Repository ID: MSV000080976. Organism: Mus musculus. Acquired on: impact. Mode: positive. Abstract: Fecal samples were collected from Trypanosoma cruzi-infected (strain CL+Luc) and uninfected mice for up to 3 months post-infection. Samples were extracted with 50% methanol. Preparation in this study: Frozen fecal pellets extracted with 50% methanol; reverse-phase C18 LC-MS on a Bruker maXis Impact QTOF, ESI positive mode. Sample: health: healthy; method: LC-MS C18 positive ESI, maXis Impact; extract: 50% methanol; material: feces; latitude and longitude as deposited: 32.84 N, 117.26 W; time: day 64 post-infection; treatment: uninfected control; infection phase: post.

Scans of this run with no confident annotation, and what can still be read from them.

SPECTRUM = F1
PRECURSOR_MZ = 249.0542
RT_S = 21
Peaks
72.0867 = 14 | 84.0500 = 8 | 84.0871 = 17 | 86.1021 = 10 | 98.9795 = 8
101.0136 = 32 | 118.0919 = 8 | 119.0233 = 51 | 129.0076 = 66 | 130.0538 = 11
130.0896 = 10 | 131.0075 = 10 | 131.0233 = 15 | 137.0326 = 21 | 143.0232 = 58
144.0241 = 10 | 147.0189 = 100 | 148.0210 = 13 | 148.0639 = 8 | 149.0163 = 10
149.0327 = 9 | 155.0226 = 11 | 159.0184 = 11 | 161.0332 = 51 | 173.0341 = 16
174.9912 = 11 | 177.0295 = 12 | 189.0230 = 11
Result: Formula candidates: C8H13N2O5S+ 0.17. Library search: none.

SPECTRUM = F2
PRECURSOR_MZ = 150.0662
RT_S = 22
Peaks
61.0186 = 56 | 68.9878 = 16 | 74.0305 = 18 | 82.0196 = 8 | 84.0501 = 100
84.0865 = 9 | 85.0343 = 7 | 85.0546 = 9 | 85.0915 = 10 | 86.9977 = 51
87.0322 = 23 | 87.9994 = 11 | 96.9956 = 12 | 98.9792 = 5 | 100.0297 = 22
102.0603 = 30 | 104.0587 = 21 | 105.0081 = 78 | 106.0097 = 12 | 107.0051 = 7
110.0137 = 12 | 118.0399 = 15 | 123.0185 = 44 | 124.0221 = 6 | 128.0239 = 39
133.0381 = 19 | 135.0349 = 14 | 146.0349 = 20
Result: Losses from the precursor: CH4O to 118.0399, C2H7N to 105.0081. No formula scored well. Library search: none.

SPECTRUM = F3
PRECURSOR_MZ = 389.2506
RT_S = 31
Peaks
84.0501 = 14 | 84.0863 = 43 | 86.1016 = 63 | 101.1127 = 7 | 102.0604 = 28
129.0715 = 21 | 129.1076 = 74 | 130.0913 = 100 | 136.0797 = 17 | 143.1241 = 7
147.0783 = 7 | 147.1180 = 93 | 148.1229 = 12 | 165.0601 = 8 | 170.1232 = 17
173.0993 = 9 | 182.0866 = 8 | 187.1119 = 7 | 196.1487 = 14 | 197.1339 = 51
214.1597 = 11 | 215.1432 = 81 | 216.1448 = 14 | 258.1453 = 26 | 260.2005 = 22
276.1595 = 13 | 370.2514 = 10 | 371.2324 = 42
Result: No formula scored well. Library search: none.

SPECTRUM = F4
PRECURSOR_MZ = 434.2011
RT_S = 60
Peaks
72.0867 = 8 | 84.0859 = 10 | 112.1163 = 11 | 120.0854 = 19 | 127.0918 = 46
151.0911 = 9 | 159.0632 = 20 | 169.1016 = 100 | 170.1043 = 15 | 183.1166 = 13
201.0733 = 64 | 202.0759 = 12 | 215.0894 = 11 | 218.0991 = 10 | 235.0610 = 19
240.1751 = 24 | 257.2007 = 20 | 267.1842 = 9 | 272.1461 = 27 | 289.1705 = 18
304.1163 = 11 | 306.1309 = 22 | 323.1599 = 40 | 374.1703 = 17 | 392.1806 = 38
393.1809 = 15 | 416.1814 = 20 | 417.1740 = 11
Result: Losses from the precursor: NH3 to 417.1740, C6H10O5 to 272.1461. No formula scored well. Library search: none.

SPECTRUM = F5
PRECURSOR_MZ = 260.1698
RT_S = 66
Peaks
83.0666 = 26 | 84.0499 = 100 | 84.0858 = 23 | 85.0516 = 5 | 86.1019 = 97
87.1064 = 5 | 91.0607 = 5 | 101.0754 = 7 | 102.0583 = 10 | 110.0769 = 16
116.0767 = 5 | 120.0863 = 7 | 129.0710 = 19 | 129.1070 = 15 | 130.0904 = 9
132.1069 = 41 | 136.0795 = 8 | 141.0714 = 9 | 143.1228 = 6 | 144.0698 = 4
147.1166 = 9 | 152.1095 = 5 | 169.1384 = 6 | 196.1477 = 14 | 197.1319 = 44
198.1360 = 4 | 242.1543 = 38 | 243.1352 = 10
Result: No formula scored well. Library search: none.

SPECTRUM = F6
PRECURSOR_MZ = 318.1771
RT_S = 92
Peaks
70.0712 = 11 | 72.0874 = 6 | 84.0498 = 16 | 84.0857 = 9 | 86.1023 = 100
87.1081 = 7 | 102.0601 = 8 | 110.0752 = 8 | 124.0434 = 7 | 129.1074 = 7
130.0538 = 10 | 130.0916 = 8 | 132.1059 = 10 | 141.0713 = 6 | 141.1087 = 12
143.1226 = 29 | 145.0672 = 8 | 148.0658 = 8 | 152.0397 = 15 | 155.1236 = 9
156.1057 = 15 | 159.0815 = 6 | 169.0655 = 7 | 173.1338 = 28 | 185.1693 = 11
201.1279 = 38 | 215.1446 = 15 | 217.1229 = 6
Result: No formula scored well. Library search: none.

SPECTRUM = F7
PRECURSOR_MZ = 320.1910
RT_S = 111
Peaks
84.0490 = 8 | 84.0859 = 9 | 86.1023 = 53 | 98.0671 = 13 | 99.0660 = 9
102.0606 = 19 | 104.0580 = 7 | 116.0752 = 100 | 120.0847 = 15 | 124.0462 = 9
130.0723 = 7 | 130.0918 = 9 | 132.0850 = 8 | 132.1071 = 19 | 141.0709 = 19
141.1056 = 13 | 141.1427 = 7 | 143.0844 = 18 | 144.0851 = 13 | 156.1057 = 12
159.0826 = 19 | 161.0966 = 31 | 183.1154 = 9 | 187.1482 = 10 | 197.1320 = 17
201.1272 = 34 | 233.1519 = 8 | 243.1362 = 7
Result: No formula scored well. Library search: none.

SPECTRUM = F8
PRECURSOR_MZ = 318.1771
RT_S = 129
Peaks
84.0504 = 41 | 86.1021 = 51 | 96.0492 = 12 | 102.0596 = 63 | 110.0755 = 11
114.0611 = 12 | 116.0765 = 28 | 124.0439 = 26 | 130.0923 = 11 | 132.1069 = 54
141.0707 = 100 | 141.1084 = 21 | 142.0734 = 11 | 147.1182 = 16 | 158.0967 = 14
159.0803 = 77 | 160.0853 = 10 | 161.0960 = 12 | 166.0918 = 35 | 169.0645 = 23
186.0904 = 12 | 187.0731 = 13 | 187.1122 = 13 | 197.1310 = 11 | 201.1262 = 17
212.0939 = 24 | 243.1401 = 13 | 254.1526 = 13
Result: Likely calcium adduct ion: CaC17H28NO2+.

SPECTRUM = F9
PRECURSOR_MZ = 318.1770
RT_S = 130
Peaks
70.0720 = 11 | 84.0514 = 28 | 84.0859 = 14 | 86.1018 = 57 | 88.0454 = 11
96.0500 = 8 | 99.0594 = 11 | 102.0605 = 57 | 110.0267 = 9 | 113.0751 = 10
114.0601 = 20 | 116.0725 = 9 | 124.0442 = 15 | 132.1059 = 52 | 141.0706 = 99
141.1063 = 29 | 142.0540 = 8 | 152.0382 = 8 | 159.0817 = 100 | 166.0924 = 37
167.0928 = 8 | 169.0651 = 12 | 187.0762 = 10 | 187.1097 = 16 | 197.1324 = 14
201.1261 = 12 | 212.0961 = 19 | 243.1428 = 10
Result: No formula scored well. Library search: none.

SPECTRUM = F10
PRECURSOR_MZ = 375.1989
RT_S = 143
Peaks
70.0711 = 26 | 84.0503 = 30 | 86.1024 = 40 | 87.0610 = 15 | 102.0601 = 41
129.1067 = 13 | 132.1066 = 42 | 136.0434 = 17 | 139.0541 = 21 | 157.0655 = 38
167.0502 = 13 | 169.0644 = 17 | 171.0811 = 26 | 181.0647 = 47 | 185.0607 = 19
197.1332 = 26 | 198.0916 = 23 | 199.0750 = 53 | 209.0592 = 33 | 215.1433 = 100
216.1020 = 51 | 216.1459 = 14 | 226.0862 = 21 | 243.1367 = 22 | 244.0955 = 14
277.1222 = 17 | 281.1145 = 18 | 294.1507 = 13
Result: Likely calcium adduct ion: CaC16H34N3O2Cl+.

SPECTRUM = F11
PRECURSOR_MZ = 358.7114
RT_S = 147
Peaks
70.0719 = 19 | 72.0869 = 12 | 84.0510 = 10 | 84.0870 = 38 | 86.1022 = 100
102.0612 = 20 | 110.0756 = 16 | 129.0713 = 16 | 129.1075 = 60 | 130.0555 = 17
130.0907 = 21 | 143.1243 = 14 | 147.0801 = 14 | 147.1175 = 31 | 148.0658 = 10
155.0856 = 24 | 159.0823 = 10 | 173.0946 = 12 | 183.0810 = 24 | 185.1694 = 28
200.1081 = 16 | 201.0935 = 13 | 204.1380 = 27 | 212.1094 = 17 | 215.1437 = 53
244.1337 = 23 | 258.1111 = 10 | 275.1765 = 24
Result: No formula scored well. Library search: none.

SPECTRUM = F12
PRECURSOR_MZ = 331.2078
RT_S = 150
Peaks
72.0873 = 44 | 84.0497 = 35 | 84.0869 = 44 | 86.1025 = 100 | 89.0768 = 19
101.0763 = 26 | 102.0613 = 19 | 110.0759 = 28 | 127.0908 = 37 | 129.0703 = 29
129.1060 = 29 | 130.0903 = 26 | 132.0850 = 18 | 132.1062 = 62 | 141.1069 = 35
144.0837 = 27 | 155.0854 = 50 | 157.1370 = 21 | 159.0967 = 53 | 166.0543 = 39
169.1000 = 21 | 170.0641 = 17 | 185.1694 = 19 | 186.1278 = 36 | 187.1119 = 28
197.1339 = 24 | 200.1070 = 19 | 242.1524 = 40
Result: Tentative composition C15H28N3O5+. What was isolated is the M+1 isotope of that ion.

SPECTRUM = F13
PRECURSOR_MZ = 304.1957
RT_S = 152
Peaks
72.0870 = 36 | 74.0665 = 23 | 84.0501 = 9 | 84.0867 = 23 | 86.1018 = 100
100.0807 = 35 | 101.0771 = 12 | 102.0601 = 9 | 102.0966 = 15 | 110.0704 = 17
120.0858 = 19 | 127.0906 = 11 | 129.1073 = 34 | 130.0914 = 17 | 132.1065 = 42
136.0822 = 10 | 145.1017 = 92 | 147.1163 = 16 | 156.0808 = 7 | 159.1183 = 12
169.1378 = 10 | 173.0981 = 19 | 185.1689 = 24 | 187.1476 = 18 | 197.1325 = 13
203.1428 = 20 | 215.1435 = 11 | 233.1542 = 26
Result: No formula scored well. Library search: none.

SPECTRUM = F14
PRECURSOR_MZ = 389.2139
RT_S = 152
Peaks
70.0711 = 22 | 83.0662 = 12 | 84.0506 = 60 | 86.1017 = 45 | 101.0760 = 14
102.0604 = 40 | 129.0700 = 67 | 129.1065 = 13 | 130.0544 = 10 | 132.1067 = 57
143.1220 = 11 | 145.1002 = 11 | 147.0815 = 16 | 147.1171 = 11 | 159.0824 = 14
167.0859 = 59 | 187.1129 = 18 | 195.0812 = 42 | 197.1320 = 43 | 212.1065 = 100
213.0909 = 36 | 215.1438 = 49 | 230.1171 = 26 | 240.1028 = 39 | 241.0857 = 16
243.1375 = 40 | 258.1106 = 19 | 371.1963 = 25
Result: No formula scored well. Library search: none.

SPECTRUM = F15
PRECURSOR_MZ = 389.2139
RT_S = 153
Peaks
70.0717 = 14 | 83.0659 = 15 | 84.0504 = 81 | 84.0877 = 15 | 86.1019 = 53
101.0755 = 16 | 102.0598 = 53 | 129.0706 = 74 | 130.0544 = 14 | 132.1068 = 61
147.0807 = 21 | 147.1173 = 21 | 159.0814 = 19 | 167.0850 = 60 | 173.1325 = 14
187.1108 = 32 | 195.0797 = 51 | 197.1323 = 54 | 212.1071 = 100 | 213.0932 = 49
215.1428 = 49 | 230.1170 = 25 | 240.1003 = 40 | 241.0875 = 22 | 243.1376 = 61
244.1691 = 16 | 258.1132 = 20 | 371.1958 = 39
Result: No formula scored well. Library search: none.

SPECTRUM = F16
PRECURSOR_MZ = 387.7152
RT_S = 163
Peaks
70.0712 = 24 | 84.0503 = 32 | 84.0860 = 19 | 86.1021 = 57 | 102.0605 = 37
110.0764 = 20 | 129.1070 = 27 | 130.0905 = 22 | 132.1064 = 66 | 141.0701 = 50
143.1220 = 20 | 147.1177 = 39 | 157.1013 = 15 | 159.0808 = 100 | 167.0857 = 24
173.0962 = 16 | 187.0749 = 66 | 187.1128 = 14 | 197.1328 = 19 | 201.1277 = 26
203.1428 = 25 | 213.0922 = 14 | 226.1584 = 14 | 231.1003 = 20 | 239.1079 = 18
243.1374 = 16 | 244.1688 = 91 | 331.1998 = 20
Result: No formula scored well. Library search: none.

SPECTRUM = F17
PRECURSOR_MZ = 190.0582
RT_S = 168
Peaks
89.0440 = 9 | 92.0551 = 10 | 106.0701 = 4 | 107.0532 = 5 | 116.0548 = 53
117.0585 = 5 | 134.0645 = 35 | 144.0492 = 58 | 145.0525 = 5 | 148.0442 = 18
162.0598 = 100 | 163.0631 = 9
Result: Likely aluminium adduct ion: AlC10H11O2+.

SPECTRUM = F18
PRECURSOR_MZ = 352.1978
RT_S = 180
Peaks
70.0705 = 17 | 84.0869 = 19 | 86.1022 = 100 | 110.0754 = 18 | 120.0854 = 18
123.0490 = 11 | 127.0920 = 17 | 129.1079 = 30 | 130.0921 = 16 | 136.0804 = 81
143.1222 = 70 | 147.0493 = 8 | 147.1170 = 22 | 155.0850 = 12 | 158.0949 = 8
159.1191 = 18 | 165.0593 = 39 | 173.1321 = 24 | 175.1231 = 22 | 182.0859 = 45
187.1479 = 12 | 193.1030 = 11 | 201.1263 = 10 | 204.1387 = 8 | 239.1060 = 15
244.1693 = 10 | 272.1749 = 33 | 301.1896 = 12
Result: No formula scored well. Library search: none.

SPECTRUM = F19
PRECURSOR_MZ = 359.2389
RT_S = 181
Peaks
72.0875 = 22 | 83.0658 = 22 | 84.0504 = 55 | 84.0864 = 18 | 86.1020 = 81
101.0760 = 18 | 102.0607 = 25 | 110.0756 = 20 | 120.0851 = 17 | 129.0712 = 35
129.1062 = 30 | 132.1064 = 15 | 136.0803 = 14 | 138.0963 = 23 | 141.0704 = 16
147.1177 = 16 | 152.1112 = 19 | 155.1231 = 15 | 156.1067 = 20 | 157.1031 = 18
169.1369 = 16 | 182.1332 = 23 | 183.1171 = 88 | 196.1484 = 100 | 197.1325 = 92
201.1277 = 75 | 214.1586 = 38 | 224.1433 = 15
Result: No formula scored well. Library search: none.
